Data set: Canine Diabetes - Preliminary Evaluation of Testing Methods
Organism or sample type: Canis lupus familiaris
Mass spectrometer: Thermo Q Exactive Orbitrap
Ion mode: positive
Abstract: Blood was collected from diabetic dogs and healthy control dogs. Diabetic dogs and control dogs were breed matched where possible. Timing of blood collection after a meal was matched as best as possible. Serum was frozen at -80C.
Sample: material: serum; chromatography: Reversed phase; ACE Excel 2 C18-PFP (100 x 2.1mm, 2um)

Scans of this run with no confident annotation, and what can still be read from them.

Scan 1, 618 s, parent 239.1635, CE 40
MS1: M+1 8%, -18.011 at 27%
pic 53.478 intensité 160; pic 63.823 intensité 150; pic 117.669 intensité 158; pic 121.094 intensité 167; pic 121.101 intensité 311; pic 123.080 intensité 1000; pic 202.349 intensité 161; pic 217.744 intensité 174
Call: Tentative composition C14H23O3+.
Annotated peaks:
  121.101 C9H13+
  123.080 C8H11O+

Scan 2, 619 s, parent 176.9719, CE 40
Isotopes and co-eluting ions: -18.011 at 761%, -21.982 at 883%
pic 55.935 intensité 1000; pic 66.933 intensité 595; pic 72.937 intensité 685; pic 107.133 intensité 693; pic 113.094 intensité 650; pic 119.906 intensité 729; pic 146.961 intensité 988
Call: Reads as inorganic or metal-containing ion.

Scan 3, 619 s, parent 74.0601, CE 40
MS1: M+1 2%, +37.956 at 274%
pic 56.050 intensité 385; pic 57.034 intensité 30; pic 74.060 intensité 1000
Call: [M+H]+ of C3H7NO; best candidate, uncertain: Aminoacetone, CC(=O)CN.
Annotated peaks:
  56.050 C3H6N+ loss of H2O
  57.034 C3H5O+ loss of NH3
  74.060 C3H8NO+ (precursor)
Chance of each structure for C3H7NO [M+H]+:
  Aminoacetone, CC(=O)CN (52%)
  something else (48%)

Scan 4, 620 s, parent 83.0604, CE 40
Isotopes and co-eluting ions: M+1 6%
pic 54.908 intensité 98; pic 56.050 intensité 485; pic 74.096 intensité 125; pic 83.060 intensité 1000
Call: Composition C4H7N2+; not identified further. A better scan would help confirm this.
Annotated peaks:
  56.050 C3H6N+ loss of HCN
  83.060 C4H7N2+ (precursor)
Chance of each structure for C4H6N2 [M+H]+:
  Fomepizole, Cc1cn[nH]c1 (13%)
  something else (87%)

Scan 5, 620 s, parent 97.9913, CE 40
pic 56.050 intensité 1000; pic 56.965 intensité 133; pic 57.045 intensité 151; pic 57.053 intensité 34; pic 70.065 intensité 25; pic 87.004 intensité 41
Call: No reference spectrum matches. No formula scored well. The spectrum may be mixed.

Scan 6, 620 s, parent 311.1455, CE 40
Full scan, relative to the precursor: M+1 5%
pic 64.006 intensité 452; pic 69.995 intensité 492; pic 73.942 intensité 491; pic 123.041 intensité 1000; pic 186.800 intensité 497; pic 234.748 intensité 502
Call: Tentative composition C14H24NaO6+. A better scan would help confirm this. Much of the strong signal is not assigned to this ion.

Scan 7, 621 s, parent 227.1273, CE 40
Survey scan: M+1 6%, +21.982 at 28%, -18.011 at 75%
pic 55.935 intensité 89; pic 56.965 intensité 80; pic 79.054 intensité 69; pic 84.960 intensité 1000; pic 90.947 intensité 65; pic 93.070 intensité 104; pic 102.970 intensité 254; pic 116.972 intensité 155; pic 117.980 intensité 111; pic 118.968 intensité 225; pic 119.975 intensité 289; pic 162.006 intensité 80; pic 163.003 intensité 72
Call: Tentative composition C12H19O4+. This ion alone may not settle the call. Much of the strong signal is not assigned to this ion.

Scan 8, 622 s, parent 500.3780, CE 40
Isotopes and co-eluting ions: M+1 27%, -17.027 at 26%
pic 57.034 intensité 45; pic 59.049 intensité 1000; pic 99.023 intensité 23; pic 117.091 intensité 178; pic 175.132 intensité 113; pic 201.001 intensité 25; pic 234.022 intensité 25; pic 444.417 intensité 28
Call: Likely PPG (8), CC(O)COC(C)COC(C)COC(C)COC(C)COC(C)COC(C)COC(C)CO (C24H50O9, [M+NH4]+). Likely class: Organooxygen compounds.
Annotated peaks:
  57.034 C3H5O+
  59.049 C3H7O+
  117.091 C6H13O2+
  175.132 C9H19O3+
Chance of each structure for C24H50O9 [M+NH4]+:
  PPG (8), CC(O)COC(C)COC(C)COC(C)COC(C)COC(C)COC(C)COC(C)CO (72%)
  CC(O)COC(C)COC(C)COC(C)COCC(C)OCC(C)OCC(C)OCC(C)O (6%)
  something else (22%)

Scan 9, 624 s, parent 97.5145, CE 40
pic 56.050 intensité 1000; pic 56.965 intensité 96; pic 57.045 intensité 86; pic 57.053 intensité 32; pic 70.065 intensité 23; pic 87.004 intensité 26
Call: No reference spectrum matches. No formula scored well. The spectrum may be mixed.

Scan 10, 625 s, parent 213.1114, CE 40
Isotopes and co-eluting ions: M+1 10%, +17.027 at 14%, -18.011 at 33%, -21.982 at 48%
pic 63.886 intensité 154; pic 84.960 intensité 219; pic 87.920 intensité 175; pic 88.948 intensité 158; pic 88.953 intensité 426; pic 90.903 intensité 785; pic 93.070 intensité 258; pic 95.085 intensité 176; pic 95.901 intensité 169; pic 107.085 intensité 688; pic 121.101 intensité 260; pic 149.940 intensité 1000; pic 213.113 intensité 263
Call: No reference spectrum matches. No formula scored well.

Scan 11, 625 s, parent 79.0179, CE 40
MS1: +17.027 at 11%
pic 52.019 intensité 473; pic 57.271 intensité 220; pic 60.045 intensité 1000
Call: Tentative composition C5H3O+. May be an in-source fragment. Much of the strong signal is not assigned to this ion.

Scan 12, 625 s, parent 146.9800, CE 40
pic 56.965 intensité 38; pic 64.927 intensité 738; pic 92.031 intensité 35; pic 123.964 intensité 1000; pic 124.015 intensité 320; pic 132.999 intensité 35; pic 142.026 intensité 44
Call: Reads as inorganic or metal-containing ion. A better scan would help confirm this.

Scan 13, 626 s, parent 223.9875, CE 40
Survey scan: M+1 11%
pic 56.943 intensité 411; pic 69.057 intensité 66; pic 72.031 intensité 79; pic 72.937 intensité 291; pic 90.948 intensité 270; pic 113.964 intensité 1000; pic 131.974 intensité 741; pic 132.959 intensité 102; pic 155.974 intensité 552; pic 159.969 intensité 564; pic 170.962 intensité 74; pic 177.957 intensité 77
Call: Reads as inorganic or metal-containing ion.

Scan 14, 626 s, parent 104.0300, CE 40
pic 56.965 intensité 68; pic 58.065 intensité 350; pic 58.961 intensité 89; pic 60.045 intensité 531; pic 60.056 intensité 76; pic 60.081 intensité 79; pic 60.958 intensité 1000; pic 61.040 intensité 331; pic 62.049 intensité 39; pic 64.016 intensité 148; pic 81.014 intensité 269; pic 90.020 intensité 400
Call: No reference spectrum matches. No formula scored well.

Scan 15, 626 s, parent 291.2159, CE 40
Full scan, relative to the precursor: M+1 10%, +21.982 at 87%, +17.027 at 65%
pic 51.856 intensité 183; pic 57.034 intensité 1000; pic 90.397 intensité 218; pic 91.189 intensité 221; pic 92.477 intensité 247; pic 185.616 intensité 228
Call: Composition C15H31O5+; not identified further. A better scan would help confirm this. Much of the strong signal is not assigned to this ion.

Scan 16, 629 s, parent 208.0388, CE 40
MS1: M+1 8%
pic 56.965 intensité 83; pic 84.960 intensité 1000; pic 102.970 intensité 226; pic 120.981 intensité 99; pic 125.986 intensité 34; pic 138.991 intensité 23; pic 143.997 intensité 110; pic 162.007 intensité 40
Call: Reads as inorganic or metal-containing ion.

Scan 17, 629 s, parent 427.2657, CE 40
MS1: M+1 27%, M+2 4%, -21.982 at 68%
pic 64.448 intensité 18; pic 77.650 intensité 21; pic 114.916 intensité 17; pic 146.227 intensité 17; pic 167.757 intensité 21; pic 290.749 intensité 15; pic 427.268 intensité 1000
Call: Composition C21H40NaO7+; not identified further. This ion alone may not settle the call.

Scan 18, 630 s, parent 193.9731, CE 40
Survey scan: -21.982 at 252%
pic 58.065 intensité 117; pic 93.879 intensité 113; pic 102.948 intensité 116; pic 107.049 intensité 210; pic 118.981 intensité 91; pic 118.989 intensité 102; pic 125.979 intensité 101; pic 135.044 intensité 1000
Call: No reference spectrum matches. No formula scored well.

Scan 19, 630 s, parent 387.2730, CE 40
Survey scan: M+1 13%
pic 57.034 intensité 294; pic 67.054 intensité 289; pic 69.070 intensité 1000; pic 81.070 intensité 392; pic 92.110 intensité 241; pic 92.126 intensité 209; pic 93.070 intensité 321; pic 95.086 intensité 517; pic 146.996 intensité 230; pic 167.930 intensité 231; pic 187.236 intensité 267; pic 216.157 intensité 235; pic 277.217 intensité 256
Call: Tentative composition C21H39O6+.
Annotated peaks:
  57.034 C3H5O+
  67.054 C5H7+
  69.070 C5H9+
  81.070 C6H9+
  93.070 C7H9+
  95.086 C7H11+

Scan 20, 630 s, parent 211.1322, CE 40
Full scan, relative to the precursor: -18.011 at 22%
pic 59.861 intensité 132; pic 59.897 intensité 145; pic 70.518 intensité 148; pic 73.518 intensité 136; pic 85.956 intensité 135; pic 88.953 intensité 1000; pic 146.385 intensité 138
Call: Tentative composition C12H19O3+. A better scan would help confirm this. Much of the strong signal is not assigned to this ion.

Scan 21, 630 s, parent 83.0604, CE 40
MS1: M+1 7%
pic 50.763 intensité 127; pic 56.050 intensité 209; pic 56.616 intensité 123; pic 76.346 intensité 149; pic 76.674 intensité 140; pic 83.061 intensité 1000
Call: Composition C4H7N2+; not identified further. A better scan would help confirm this.

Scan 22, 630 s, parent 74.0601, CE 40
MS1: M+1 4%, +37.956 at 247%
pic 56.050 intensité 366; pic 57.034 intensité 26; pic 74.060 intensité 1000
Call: [M+H]+ of C3H7NO; best candidate, uncertain: Aminoacetone, CC(=O)CN.
Annotated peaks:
  56.050 C3H6N+ loss of H2O
  57.034 C3H5O+ loss of NH3
  74.060 C3H8NO+ (precursor)
Chance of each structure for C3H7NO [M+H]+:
  Aminoacetone, CC(=O)CN (52%)
  something else (48%)

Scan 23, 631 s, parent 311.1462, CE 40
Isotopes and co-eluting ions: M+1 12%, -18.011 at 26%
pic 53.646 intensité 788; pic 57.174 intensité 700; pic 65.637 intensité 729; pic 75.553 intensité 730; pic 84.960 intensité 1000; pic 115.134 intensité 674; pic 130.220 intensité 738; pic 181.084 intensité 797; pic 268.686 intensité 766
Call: Tentative composition C14H24NaO6+. A better scan would help confirm this. Much of the strong signal is not assigned to this ion.

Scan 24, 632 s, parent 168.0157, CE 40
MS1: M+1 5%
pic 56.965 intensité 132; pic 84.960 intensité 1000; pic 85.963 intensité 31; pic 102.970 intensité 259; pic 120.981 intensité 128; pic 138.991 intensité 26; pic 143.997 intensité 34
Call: Reads as inorganic or metal-containing ion.

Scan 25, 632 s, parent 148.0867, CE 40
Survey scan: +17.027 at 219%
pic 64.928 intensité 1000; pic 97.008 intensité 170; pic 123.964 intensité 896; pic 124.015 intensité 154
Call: Tentative composition C8H10N3+. This ion alone may not settle the call. Much of the strong signal is not assigned to this ion.
